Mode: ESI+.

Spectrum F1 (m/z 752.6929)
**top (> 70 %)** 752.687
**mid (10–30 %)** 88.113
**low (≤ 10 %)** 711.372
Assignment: Small ions: 88.113 C5H14N+. Formula candidates: C50H90NO3+, score 0.50. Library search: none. Elutes at 557 s.

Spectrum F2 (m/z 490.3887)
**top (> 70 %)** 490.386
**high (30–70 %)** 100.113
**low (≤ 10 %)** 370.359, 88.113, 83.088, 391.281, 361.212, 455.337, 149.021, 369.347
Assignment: Tentative composition C30H52NO4+. This scan alone may not settle the call. Estimated probability 0.67. Elutes at 679 s.

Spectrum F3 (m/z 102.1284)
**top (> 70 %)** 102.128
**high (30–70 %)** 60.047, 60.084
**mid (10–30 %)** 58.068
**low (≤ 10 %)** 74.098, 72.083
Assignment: Neutral losses: C2H4 to 74.098. Tentative composition C6H16N+. Some main peaks are unassigned, so the spectrum may be mixed. Elutes at 681 s.

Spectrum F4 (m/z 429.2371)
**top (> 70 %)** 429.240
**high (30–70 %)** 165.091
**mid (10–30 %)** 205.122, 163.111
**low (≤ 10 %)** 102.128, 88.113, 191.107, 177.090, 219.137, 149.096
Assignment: Small ions: 102.128 C6H16N+, 88.113 C5H14N+. Formula candidates: C24H33N2O5+, score 0.12. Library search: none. Elutes at 714 s.

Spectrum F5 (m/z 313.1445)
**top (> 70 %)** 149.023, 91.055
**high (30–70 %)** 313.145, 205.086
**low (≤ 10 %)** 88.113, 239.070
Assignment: Peaks explained: 239.070 C15H11O3+, 205.086 C12H13O3+, 149.023 C8H5O3+, 91.055 C7H7+. [M+H]+ of C19H20O4; probably Benzyl butyl phthalate, CCCCOC(=O)c1ccccc1C(=O)OCc1ccccc1 or a near isomer. Class: Benzene and substituted derivatives. Estimated probability 0.80. Elutes at 1071 s.
Candidates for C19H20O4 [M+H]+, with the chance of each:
- Benzyl butyl phthalate, CCCCOC(=O)c1ccccc1C(=O)OCc1ccccc1 (45%)
- not listed (55%)

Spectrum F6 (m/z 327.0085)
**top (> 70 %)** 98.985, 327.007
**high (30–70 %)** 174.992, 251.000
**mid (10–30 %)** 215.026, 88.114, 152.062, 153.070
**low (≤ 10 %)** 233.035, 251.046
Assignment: Tentative composition C9H19Cl3O4P+. This scan alone may not settle the call. Elutes at 1074 s.

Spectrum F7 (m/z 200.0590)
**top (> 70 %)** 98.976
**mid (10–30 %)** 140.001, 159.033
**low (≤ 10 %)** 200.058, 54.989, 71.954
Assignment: Reads as calcium adduct ion (CaC7H14NO3+). Estimated probability 0.58. Elutes at 1078 s.

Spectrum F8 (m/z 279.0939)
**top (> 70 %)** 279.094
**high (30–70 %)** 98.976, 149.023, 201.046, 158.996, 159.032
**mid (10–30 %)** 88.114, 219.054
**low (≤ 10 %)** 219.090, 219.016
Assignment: Neutral losses: C6H6 to 201.046. Composition C18H16OP+; not identified further. Some main peaks are unassigned, so the spectrum may be mixed. Elutes at 1079 s.

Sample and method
Organism: Homo sapiens
This injection: material: plasma; method: reversed-phase LC-MS, positive mode, QTOF; treatment: rest; clinical group: scleroderma with PAH
Study: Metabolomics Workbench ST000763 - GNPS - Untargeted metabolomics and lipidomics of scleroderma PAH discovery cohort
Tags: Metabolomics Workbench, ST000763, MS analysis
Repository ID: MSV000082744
